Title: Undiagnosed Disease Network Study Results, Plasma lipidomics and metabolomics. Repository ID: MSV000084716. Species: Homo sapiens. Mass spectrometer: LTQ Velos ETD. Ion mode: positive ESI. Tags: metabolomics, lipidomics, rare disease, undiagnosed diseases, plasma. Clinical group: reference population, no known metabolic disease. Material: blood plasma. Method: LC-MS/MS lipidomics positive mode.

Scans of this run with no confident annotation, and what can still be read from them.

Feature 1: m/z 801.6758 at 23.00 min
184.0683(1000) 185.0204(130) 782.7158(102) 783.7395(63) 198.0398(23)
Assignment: Ion formula probably C46H92N2O6P+. What was isolated is the M+2 isotope of that ion.

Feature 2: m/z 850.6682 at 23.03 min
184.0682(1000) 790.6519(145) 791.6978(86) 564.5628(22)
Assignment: Ion formula probably C50H93NO7P+. Much of the strong signal is not assigned to this ion.

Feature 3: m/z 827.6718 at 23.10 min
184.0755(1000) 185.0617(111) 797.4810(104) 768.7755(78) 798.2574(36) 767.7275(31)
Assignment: A weak lead: PC O-40:3, C48H92NO7P, [M+H]+. What was isolated is the M+1 isotope of that ion.

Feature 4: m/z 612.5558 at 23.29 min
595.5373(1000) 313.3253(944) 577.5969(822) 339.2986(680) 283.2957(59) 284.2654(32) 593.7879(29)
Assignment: Ion formula C37H74NO5+; adduct and structure open. A better scan would help confirm this.

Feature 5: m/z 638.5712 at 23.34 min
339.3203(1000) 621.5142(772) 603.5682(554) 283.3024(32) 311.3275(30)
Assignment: Ion formula probably C39H76NO5+. A better scan would help confirm this. Much of the strong signal is not assigned to this ion.

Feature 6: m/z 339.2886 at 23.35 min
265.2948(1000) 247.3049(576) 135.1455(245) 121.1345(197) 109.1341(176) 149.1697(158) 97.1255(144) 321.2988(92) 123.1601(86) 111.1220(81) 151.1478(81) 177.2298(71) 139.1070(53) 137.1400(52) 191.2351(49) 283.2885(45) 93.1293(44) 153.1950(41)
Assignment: Ion formula probably C21H39O3+. A better scan would help confirm this.

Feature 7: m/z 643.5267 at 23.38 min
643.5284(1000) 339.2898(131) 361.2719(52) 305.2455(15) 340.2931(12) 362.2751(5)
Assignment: C39H72NaO5+; most likely C39H72O5 as [M+Na]+. No structure assigned.
Peak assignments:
m/z 643.5284 C39H72NaO5+ precursor
m/z 361.2719 C21H38NaO3+
m/z 339.2898 C21H39O3+
m/z 305.2455 C18H34NaO2+

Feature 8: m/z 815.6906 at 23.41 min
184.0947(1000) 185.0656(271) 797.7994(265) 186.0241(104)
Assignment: Ion formula probably C47H94N2O6P+. What was isolated is the M+2 isotope of that ion.

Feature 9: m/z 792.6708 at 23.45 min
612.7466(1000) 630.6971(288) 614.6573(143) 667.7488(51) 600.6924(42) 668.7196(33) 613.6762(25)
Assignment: Ion formula C48H90NO7+; adduct and structure open. A better scan would help confirm this. Much of the strong signal is not assigned to this ion.

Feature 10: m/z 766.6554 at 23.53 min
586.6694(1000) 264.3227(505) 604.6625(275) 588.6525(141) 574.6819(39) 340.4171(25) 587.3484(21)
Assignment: Ion formula C46H88NO7+; adduct and structure open. A better scan would help confirm this. Much of the strong signal is not assigned to this ion.

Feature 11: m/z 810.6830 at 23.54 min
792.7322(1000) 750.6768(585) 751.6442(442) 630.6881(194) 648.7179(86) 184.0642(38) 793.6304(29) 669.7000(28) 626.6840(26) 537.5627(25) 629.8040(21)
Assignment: Ion formula probably C48H92NO8+. A better scan would help confirm this.

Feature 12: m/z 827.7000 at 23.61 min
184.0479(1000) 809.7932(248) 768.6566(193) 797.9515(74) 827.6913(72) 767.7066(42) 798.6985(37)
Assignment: Ion formula probably C48H96N2O6P+. A better scan would help confirm this.

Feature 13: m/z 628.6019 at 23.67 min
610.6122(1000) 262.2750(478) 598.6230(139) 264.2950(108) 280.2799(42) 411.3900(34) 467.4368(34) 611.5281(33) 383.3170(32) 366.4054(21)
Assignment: Ion formula C42H78NO2+; adduct and structure open. A better scan would help confirm this. Much of the strong signal is not assigned to this ion.

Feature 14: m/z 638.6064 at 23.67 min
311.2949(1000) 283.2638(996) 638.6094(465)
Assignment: Ion formula probably C40H80NO4+.
Peak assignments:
m/z 638.6094 C40H80NO4+ precursor
m/z 311.2949 C20H39O2+
m/z 283.2638 C18H35O2+

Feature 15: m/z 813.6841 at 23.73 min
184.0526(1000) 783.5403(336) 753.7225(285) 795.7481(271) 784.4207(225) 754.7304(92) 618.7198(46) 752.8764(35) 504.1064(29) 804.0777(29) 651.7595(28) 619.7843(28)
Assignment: Ion formula probably C47H94N2O6P+. A better scan would help confirm this.
